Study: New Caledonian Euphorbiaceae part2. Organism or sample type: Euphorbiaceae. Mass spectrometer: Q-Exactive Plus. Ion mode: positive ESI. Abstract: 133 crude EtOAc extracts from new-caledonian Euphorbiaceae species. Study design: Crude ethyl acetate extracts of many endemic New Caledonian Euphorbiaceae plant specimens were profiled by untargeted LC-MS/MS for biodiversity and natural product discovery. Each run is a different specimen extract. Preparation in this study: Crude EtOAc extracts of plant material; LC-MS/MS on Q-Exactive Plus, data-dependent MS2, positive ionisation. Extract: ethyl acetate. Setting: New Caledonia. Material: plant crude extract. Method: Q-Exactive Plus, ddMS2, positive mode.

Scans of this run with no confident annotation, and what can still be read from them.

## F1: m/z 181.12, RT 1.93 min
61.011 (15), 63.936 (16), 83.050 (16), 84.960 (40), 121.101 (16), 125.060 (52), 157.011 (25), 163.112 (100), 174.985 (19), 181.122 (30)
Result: Unassigned.

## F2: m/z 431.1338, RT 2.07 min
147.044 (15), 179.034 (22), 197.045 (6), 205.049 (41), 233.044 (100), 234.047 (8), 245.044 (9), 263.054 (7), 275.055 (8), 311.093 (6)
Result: No annotation.

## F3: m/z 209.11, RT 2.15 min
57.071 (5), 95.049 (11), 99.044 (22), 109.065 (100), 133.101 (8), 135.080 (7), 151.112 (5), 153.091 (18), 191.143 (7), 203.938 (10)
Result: Small ions: 57.071 C4H9+.

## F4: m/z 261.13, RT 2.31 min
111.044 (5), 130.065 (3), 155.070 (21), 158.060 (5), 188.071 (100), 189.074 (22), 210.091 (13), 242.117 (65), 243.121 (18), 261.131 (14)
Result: No annotation.

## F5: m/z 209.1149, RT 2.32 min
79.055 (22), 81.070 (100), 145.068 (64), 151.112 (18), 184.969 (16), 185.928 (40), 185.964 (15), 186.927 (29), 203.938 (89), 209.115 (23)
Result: Small ions: 81.070 C6H9+.

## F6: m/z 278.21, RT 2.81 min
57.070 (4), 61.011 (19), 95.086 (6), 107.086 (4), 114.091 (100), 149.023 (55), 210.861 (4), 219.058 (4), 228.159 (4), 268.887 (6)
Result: Small ions: 114.091 C6H12NO+, 95.086 C7H11+.

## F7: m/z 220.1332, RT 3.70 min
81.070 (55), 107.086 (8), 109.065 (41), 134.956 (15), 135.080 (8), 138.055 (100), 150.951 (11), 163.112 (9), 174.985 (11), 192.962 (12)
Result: Small ions: 163.112 C11H15O+, 138.055 C7H8NO2+, 109.065 C7H9O+, 107.086 C8H11+, 81.070 C6H9+.

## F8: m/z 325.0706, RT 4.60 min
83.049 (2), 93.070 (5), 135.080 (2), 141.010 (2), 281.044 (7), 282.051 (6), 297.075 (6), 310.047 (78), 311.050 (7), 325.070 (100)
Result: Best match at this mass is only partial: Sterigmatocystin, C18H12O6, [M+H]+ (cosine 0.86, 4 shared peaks). Small ions: 93.070 C7H9+.

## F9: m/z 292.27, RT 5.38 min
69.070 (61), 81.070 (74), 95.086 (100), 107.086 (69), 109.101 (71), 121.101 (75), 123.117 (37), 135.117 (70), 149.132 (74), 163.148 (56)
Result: Small ions: 81.070 C6H9+, 69.070 C5H9+.

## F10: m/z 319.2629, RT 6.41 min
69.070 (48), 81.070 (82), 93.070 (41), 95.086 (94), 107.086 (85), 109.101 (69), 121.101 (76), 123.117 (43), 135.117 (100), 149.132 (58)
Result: Small ions: 149.132 C11H17+, 123.117 C9H15+, 109.101 C8H13+, 107.086 C8H11+, 95.086 C7H11+, 93.070 C7H9+, 81.070 C6H9+, 69.070 C5H9+.

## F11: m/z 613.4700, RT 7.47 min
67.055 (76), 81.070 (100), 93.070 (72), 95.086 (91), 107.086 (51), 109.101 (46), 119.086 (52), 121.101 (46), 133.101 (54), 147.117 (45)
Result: Small ions: 147.117 C11H15+, 119.086 C9H11+, 109.101 C8H13+, 107.086 C8H11+, 95.086 C7H11+, 93.070 C7H9+, 81.070 C6H9+, 67.055 C5H7+.

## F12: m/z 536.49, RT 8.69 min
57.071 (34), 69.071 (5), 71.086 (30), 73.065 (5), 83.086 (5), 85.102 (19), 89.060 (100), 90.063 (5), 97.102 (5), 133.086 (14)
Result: Small ions: 89.060 C4H9O2+, 85.102 C6H13+, 73.065 C4H9O+, 71.086 C5H11+. Commonly read as 89.060 (polyethylene glycol unit), though other structures fit.

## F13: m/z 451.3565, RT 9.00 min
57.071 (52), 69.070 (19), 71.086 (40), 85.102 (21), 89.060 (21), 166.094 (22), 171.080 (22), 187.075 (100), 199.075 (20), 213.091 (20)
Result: Small ions: 89.060 C4H9O2+, 85.102 C6H13+, 71.086 C5H11+, 69.070 C5H9+, 57.071 C4H9+. Commonly read as 89.060 (polyethylene glycol unit), though other structures fit.

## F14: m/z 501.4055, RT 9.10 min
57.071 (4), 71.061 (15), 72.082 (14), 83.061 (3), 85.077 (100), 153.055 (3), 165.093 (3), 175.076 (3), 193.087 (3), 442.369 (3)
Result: Small ions: 85.077 C4H9N2+, 71.061 C3H7N2+.

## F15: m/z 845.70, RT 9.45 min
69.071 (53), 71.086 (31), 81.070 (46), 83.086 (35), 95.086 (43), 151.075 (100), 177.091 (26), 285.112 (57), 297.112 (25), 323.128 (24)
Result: Small ions: 95.086 C7H11+, 83.086 C6H11+, 81.070 C6H9+, 71.086 C5H11+, 69.071 C5H9+.

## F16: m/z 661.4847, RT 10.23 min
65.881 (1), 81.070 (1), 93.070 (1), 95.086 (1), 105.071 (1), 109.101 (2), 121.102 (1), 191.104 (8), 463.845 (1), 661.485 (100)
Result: Small ions: 109.101 C8H13+, 105.071 C8H9+, 95.086 C7H11+, 93.070 C7H9+, 81.070 C6H9+.

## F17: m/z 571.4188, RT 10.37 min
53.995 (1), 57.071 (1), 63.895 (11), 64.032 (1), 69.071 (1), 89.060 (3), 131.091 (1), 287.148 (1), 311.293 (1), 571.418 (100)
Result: Small ions: 89.060 C4H9O2+, 69.071 C5H9+, 57.071 C4H9+. Commonly read as 89.060 (polyethylene glycol unit), though other structures fit.
